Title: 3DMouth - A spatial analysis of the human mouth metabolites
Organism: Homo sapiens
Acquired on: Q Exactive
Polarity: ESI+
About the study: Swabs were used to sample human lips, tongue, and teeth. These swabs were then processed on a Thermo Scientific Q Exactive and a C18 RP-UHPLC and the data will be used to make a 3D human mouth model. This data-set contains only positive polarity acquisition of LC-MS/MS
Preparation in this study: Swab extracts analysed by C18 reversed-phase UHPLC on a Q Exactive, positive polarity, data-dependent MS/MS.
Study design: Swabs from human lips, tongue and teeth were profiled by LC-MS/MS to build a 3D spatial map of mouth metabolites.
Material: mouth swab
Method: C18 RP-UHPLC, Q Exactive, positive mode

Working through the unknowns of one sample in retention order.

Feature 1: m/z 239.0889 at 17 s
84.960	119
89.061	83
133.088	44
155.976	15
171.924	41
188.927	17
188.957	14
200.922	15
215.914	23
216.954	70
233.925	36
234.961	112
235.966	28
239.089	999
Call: Likely inorganic or metal-containing ion. This scan alone may not settle the call.

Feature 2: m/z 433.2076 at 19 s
83.050	69	C5H7O+
111.044	137	C6H7O2+
112.896	135
114.893	56
127.075	49	C7H11O2+
129.055	50	C6H9O3+
155.070	999
156.074	97
173.081	206
212.852	30
217.107	150	C10H17O5+
365.105	42
389.180	70	C18H29O9+ (loss of C2H4O)
433.207	295	C20H33O10+ (precursor)
Call: [M+H]+ of C20H32O10; best candidate, uncertain: 1,4,7,14,17,20-hexaoxacyclohexacosane-8,13,21,26-tetrone, O=C1CCCCC(=O)OCCOCCOC(=O)CCCCC(=O)OCCOCCO1. Class: Carboxylic acids and derivatives.
Structure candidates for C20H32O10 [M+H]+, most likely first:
- 1,4,7,14,17,20-hexaoxacyclohexacosane-8,13,21,26-tetrone, O=C1CCCCC(=O)OCCOCCOC(=O)CCCCC(=O)OCCOCCO1 (0.66)
- not listed (0.34)

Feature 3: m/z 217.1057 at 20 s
83.050	82	C5H7O+ (loss of C4H7N4Na)
85.029	557
101.060	82
111.044	311
114.092	887	C6H12NO+ (loss of C3H2N3Na)
116.071	242
129.055	143
155.070	568
156.885	599
159.065	111
172.952	182
173.081	435
190.963	78
217.105	999	C9H14N4NaO+ (precursor)
Call: [M+Na]+ of C9H14N4O; best candidate, uncertain: Azimexon, CC(C)(N1CC1C#N)N1CC1C(N)=O. This scan alone may not settle the call.
Structure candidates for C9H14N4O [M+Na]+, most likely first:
- Azimexon, CC(C)(N1CC1C#N)N1CC1C(N)=O (0.54)
- not listed (0.46)

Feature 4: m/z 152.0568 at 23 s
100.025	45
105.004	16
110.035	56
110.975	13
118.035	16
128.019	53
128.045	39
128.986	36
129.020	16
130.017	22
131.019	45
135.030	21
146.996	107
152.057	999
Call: Composition C5H6N5O+; not identified further.

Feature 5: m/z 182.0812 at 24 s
86.097	126
91.055	82	C7H7+ benzyl/tropylium
113.964	329
119.049	236	C8H7O+ (loss of CH5NO2)
123.044	379	C7H7O2+ (loss of C2H5NO)
125.000	81
130.982	99
131.974	168
136.076	999	C8H10NO+ tyrosine immonium
137.079	100
144.997	82
147.044	193	C9H7O2+ (loss of H2O + NH3)
159.013	471
165.054	403	C9H9O3+ (loss of NH3)
Call: Likely Tyrosine, NC(Cc1ccc(O)cc1)C(=O)O (C9H11NO3, [M+H]+). Class: Carboxylic acids and derivatives.
Structure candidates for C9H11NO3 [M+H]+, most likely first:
- Tyrosine, NC(Cc1ccc(O)cc1)C(=O)O (0.84)
- not listed (0.16)

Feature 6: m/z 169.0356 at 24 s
98.035	31	C3H4N3O+ (loss of C2HNO2)
100.991	65
119.002	68
124.087	13
126.030	102	C4H4N3O2+ (loss of HNCO)
128.986	14
130.982	19
141.041	299	C4H5N4O2+ (loss of CO)
142.045	14
144.997	33
146.996	38
152.009	79
165.007	57
169.036	999	C5H5N4O3+ (precursor)
Call: [M+H]+ of C5H4N4O3; a weak lead is Uric acid, O=c1[nH]c(=O)c2[nH]c(O)nc2[nH]1 or something close to it. This scan alone may not settle the call.

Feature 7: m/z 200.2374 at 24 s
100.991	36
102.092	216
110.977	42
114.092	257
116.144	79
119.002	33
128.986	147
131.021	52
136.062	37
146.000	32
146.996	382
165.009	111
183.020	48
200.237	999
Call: Best ion formula, uncertain: C13H30N+. Some main peaks are unassigned, so the spectrum may be mixed.

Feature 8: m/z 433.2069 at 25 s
83.050	65	C5H7O+
111.044	141	C6H7O2+
127.075	48	C7H11O2+
129.055	50	C6H9O3+
155.070	999
156.074	96
173.081	216
174.084	23
199.097	21
217.107	149	C10H17O5+
218.110	22
261.133	23
389.180	79	C18H29O9+ (loss of C2H4O)
433.207	332	C20H33O10+ (precursor)
Call: [M+H]+ of C20H32O10; best candidate, uncertain: 1,4,7,14,17,20-hexaoxacyclohexacosane-8,13,21,26-tetrone, O=C1CCCCC(=O)OCCOCCOC(=O)CCCCC(=O)OCCOCCO1. Class: Carboxylic acids and derivatives.
Structure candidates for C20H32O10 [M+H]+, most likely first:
- 1,4,7,14,17,20-hexaoxacyclohexacosane-8,13,21,26-tetrone, O=C1CCCCC(=O)OCCOCCOC(=O)CCCCC(=O)OCCOCCO1 (0.67)
- not listed (0.33)

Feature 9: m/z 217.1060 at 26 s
83.050	143	C5H7O+ (loss of C4H7N4Na)
85.029	281
89.060	91
100.991	89
101.060	123
111.044	490
114.092	137	C6H12NO+ (loss of C3H2N3Na)
116.071	210
129.055	187
155.070	917
165.007	186
173.081	736
183.018	112
217.106	999	C9H14N4NaO+ (precursor)
Call: Best ion formula, uncertain: C9H14N4NaO+. This scan alone may not settle the call.

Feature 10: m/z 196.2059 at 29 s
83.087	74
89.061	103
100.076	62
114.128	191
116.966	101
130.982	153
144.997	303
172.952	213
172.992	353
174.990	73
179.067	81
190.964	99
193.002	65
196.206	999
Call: Best ion formula, uncertain: C13H26N+. This scan alone may not settle the call. Some main peaks are unassigned, so the spectrum may be mixed.

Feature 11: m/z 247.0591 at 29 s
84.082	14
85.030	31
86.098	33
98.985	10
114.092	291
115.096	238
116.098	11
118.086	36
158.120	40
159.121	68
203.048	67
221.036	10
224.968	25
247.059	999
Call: Best ion formula, uncertain: C9H12KN4O2+. Another ion of the same compound would help confirm this.

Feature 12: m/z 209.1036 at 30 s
89.060	20
103.076	24
147.055	25
147.092	22
149.071	242	C8H9N2O+ (loss of CH4N2O)
160.063	21
175.050	166
175.086	223
192.077	999	C9H10N3O2+ (loss of NH3)
193.080	122
193.097	375
194.100	21
209.104	79	C9H13N4O2+ (precursor)
Call: C9H13N4O2+; most likely C9H12N4O2 as [M+H]+. No structure assigned.
Structure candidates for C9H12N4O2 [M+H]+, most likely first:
- [3-(carbamoylamino)-4-methylphenyl]urea, Cc1ccc(NC(N)=O)cc1NC(N)=O (0.41)
- [3-(carbamoylamino)-2-methylphenyl]urea, Cc1c(NC(N)=O)cccc1NC(N)=O (0.03)
- not listed (0.56)

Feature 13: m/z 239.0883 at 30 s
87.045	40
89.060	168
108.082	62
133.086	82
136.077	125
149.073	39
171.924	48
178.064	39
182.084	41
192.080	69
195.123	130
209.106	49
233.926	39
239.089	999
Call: Composition C10H16NaO5+; not identified further. Another ion of the same compound would help confirm this.

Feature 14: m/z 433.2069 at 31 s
83.050	72	C5H7O+
101.060	23
111.044	144	C6H7O2+
113.060	22
127.075	49	C7H11O2+
129.055	45	C6H9O3+
155.070	999
156.074	99
173.081	218
199.096	21
217.107	151	C10H17O5+
261.133	20
389.180	77	C18H29O9+ (loss of C2H4O)
433.207	315	C20H33O10+ (precursor)
Call: [M+H]+ of C20H32O10; best candidate, uncertain: 1,4,7,14,17,20-hexaoxacyclohexacosane-8,13,21,26-tetrone, O=C1CCCCC(=O)OCCOCCOC(=O)CCCCC(=O)OCCOCCO1. Class: Carboxylic acids and derivatives.
Structure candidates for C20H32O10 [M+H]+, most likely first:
- 1,4,7,14,17,20-hexaoxacyclohexacosane-8,13,21,26-tetrone, O=C1CCCCC(=O)OCCOCCOC(=O)CCCCC(=O)OCCOCCO1 (0.67)
- not listed (0.33)

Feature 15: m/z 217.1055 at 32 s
83.050	38	C5H7O+ (loss of C5H10O4)
85.029	24	C4H5O2+ (loss of C6H12O3)
89.060	26	C4H9O2+ (loss of C6H8O3)
101.060	39	C5H9O2+ (loss of C5H8O3)
111.044	159	C6H7O2+ (loss of C4H10O3)
112.048	9
127.075	14	C7H11O2+ (loss of C3H6O3)
129.055	61	C6H9O3+ (loss of C4H8O2)
155.070	275
156.074	27
173.081	218
174.084	24
199.096	28	C10H15O4+ (loss of H2O)
217.105	999
Call: [M+H]+ of C10H16O5; best candidate, uncertain: Lactone G (AA-DEG), O=C1CCCCC(=O)OCCOCCO1.
Structure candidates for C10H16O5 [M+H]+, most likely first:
- Lactone G (AA-DEG), O=C1CCCCC(=O)OCCOCCO1 (0.63)
- not listed (0.37)

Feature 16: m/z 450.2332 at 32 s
83.051	46	C5H7O+
111.044	122	C6H7O2+
127.077	44	C7H11O2+
129.056	33
155.070	999
156.076	116
173.081	221
217.111	153
389.179	110	C18H29O9+ (loss of C2H7NO)
433.151	37
433.207	833	C20H33O10+ (loss of NH3)
434.210	219
435.220	38
Call: Likely 1,4,7,14,17,20-hexaoxacyclohexacosane-8,13,21,26-tetrone, O=C1CCCCC(=O)OCCOCCOC(=O)CCCCC(=O)OCCOCCO1 (C20H32O10, [M+NH4]+). Class: Carboxylic acids and derivatives.
Structure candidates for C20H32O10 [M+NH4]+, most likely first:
- 1,4,7,14,17,20-hexaoxacyclohexacosane-8,13,21,26-tetrone, O=C1CCCCC(=O)OCCOCCOC(=O)CCCCC(=O)OCCOCCO1 (0.73)
- not listed (0.27)

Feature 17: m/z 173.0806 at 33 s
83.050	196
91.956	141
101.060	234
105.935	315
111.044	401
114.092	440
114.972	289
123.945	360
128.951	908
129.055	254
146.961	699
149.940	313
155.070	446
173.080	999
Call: Composition C8H13O4+; not identified further. This scan alone may not settle the call. Some main peaks are unassigned, so the spectrum may be mixed.

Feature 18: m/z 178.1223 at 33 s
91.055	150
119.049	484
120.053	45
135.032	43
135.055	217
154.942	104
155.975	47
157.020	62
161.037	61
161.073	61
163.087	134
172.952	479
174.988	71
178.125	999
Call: Best ion formula, uncertain: C11H16NO+.

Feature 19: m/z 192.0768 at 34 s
87.045	258	C4H7O2+ (loss of C5H3N3)
106.065	276	C7H8N+ (loss of C2H2N2O2)
107.074	229
135.046	812	C8H7O2+ (loss of CH3N3)
146.027	198
147.055	228	C8H7N2O+ (loss of CH3NO)
149.071	999	C8H9N2O+ (loss of HNCO)
170.916	222
170.973	288
175.050	408	C9H7N2O2+ (loss of NH3)
175.089	944
177.066	268
188.924	892
192.077	509	C9H10N3O2+ (precursor)
Call: C9H10N3O2+; most likely C9H9N3O2 as [M+H]+. No structure assigned.

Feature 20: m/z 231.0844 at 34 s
85.029	123	C4H5O2+ (loss of C5H7N4Na)
86.061	47	C4H8NO+ (loss of C5H4N3NaO)
86.098	12
116.109	10
171.065	14	C7H8N4Na+ (loss of C2H4O2)
173.081	26
187.058	11	C7H8N4NaO+ (loss of C2H4O)
188.082	6
208.959	17
214.059	48	C9H9N3NaO2+ (loss of NH3)
215.064	6
215.086	10
231.084	999	C9H12N4NaO2+ (precursor)
Call: Best ion formula, uncertain: C9H12N4NaO2+. This scan alone may not settle the call.

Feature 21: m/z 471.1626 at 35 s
103.077	15	C5H11O2+
144.150	9
217.072	34	C9H13O6+
471.162	999	C20H32KO10+ (precursor)
Call: [M+K]+ of C20H32O10; best candidate, uncertain: 1,4,7,14,17,20-hexaoxacyclohexacosane-8,13,21,26-tetrone, O=C1CCCCC(=O)OCCOCCOC(=O)CCCCC(=O)OCCOCCO1. Class: Carboxylic acids and derivatives. Another ion of the same compound would help confirm this.

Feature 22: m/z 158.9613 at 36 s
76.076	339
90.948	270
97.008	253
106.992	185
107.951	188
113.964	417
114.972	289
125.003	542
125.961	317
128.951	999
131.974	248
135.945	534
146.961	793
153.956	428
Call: Likely inorganic or metal-containing ion.

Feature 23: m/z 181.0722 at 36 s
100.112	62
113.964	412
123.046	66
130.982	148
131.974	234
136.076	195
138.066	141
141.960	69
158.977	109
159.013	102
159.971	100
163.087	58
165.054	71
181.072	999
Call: C7H9N4O2+; most likely C7H8N4O2 as [M+H]+. No structure assigned.

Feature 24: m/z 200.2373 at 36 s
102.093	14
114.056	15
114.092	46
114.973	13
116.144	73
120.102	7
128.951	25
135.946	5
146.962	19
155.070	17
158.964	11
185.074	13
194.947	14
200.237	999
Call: Best ion formula, uncertain: C13H30N+.

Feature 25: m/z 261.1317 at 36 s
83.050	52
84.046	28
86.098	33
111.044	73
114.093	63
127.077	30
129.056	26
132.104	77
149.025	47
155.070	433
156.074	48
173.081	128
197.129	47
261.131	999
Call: Likely magnesium adduct ion: MgC12H19N3O2+.

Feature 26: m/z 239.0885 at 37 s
87.045	42	C4H7O2+ (loss of C6H9NaO3)
88.040	28
89.060	693	C4H9O2+ (loss of C6H7NaO3)
90.064	35
107.072	52	C4H11O3+ (loss of C6H5NaO2)
133.088	384
149.073	80
177.114	56
178.061	227
192.077	82
195.088	159
195.123	570
209.107	53
239.089	999	C10H16NaO5+ (precursor)
Call: [M+Na]+ of C10H16O5; a weak lead is Lactone G (AA-DEG), O=C1CCCCC(=O)OCCOCCO1 or something close to it. Another ion of the same compound would help confirm this.

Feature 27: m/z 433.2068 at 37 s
83.050	68	C5H7O+
111.044	147	C6H7O2+
113.060	23
127.075	48	C7H11O2+
129.055	47	C6H9O3+
155.070	999
156.074	100
173.081	213
199.096	22
217.107	151	C10H17O5+
261.133	23
345.154	21
389.180	82	C18H29O9+ (loss of C2H4O)
433.206	329	C20H33O10+ (precursor)
Call: [M+H]+ of C20H32O10; best candidate, uncertain: 1,4,7,14,17,20-hexaoxacyclohexacosane-8,13,21,26-tetrone, O=C1CCCCC(=O)OCCOCCOC(=O)CCCCC(=O)OCCOCCO1. Class: Carboxylic acids and derivatives.
Structure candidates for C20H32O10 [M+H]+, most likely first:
- 1,4,7,14,17,20-hexaoxacyclohexacosane-8,13,21,26-tetrone, O=C1CCCCC(=O)OCCOCCOC(=O)CCCCC(=O)OCCOCCO1 (0.67)
- not listed (0.33)

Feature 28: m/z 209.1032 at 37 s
106.065	23
147.055	39
149.071	269	C8H9N2O+ (loss of CH4N2O)
150.074	25
160.063	21
175.050	102
175.086	422
192.077	999	C9H10N3O2+ (loss of NH3)
193.080	118
193.097	510
194.100	28
209.103	42	C9H13N4O2+ (precursor)
Call: C9H13N4O2+; most likely C9H12N4O2 as [M+H]+. No structure assigned.
Structure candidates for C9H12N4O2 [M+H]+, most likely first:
- [3-(carbamoylamino)-4-methylphenyl]urea, Cc1ccc(NC(N)=O)cc1NC(N)=O (0.41)
- [3-(carbamoylamino)-2-methylphenyl]urea, Cc1c(NC(N)=O)cccc1NC(N)=O (0.03)
- not listed (0.56)

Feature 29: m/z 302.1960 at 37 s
87.045	25	C4H7O2+
102.092	560	C5H12NO+
112.052	33
123.117	180	C9H15+ (loss of C6H13NO5)
127.040	32	C6H7O3+ (loss of C9H21NO2)
136.063	61
145.051	107	C6H9O4+ (loss of C9H19NO)
148.064	23
155.072	34
162.076	134	C6H12NO4+ (loss of C9H16O)
202.107	457	C9H16NO4+ (loss of C6H12O)
203.113	34
275.030	36
302.196	999	C15H28NO5+ (precursor)
Call: [M+H]+ of C15H27NO5; best candidate, uncertain: CC1(C)CC(O)CC(C)(C)N1CCOC(=O)CCC(=O)O.
Structure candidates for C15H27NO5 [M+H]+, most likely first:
- CC1(C)CC(O)CC(C)(C)N1CCOC(=O)CCC(=O)O (0.51)
- not listed (0.49)
